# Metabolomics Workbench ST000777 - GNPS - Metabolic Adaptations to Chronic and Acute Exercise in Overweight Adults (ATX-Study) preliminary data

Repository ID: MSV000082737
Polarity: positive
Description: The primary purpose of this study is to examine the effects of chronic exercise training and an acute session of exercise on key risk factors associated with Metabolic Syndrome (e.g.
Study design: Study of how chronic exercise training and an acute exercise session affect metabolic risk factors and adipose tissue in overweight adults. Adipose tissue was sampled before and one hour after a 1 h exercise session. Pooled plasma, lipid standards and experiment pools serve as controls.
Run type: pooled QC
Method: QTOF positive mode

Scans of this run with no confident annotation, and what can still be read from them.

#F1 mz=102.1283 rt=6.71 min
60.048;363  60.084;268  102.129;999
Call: Tentative composition C6H16N+.

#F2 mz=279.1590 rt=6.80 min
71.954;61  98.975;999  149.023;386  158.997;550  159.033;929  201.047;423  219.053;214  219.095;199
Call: Likely calcium adduct ion: CaC10H27N2O4+. Confidence 0.73.

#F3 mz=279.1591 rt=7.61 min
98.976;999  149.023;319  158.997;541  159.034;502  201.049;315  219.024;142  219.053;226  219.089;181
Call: Likely calcium adduct ion: CaC10H27N2O4+. Confidence 0.73.

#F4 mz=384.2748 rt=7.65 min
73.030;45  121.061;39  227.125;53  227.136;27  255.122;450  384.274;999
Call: Tentative formulas, best first: C21H38NO5+ (score 0.32, explains 46%).

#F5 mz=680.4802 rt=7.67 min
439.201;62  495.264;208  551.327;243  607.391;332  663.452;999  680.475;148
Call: [M+NH4]+ of C42H63O4P, probably Tris(2,4-di-tert-butylphenyl)phosphate, CC(C)(C)c1ccc(OP(=O)(Oc2ccc(C(C)(C)C)cc2C(C)(C)C)Oc2ccc(C(C)(C)C)cc2C(C)(C)C)c(C(C)(C)C)c1. Class: Organic phosphoric acids and derivatives. Confidence 0.73.
Annotated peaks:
- 439.201: C26H32O4P+
- 495.264: C30H40O4P+
- 551.327: C34H48O4P+
- 607.391: C38H56O4P+ (C4H11N lost)
- 663.452: C42H64O4P+ (NH3 lost)
- 680.475: C42H67NO4P+ (precursor)
Ranked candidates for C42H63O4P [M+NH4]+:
- Tris(2,4-di-tert-butylphenyl)phosphate, CC(C)(C)c1ccc(OP(=O)(Oc2ccc(C(C)(C)C)cc2C(C)(C)C)Oc2ccc(C(C)(C)C)cc2C(C)(C)C)c(C(C)(C)C)c1, p=0.73
- tris(3,5-ditert-butylphenyl) phosphate, CC(C)(C)c1cc(OP(=O)(Oc2cc(C(C)(C)C)cc(C(C)(C)C)c2)Oc2cc(C(C)(C)C)cc(C(C)(C)C)c2)cc(C(C)(C)C)c1, p=0.04
- none of these, p=0.23

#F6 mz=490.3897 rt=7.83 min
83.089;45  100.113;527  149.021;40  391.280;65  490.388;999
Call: Ion C30H52NO4+, likely [M+H]+ of C30H51NO4; structure open. Confidence 0.87.
Annotated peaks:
- 100.113: C6H14N+
- 490.388: C30H52NO4+ (precursor)

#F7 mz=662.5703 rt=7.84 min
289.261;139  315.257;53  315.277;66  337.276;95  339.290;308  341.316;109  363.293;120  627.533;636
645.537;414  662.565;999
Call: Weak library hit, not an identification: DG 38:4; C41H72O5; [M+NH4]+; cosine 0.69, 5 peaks. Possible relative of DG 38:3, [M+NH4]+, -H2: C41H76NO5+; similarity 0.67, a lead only. Tentative formulas, best first: C41H76NO5+ (score 0.77, explains 87%). If right, neutral C41H72O5, [M+NH4]+. If C41H76NO5+: peaks explained: 627.533 C41H71O4+, 339.290 C21H39O3+. Losses from the precursor: H2O + NH3 to 627.533.

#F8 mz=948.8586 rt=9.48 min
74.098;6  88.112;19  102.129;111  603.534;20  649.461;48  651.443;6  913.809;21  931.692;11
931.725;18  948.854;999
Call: By mass alone: 102.129 C6H16N+, 88.112 C5H14N+.
